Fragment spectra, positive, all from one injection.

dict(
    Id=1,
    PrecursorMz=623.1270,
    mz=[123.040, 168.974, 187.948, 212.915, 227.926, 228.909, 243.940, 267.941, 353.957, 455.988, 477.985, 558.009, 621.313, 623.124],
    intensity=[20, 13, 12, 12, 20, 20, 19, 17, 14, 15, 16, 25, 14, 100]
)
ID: Likely inorganic or metal-containing ion. Estimated probability 0.65. Eluted at 6.1 min.

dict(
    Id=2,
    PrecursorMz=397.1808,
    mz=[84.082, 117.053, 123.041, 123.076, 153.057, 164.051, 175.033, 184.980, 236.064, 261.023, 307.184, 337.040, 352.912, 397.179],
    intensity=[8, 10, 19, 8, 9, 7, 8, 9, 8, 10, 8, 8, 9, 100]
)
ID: Unassigned. Eluted at 4.3 min.

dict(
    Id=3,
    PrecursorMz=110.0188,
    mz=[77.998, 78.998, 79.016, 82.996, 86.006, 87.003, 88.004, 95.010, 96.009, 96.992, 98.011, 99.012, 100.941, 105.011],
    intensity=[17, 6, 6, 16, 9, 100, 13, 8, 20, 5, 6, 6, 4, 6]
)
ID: Reads as magnesium adduct ion (MgC2H7O2Na+). Estimated probability 0.81. Eluted at 3.8 min.

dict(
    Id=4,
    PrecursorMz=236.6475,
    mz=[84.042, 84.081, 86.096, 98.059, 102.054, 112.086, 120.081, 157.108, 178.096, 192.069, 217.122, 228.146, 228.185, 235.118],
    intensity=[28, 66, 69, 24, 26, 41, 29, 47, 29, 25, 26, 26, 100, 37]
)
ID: No confident match or formula. Eluted at 0.7 min.

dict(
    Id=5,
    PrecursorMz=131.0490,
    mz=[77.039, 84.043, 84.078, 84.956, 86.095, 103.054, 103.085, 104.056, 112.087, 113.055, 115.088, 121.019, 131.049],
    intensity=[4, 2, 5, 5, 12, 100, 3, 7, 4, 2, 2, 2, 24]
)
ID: Losses from the precursor: CO to 103.054. Fragments with one fitting formula: 103.054 C8H7+. Eluted at 0.6 min.

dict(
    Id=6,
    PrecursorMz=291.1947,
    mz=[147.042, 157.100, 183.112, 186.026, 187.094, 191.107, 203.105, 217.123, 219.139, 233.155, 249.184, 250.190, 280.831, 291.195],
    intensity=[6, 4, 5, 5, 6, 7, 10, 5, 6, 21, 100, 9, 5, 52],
    assignment=["", "", "", "", "", "C12H15O2+ (loss of C6H12O)", "", "C14H17O2+ (loss of C4H10O)", "C14H19O2+ (loss of C4H8O)", "C15H21O2+ (loss of C3H6O)", "C16H25O2+ (loss of C2H2O)", "", "", "precursor"]
)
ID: The ion is C18H27O3+. A better scan would help confirm this. Estimated probability 0.97. Eluted at 4.7 min.
Ranked candidates for C18H26O3 [M+H]+: Octinoxate, CCCCC(CC)COC(=O)C=Cc1ccc(OC)cc1, p=0.09; COc1cc(C)c(OC(C)=O)c2c1C(C)CCC2C(C)C, p=0.03; not listed, p=0.88

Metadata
Organism: Eggerthella lenta
Instrument: maXis
Preparation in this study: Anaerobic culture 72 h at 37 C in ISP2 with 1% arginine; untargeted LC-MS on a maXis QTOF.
Run details: time: 72 h; strain: CC82BHI2; medium: ISP2 with 1% arginine; setting: anaerobic, 37 C; method: maXis
Project: UCSF E lenta cultures of 30 isolates
Repository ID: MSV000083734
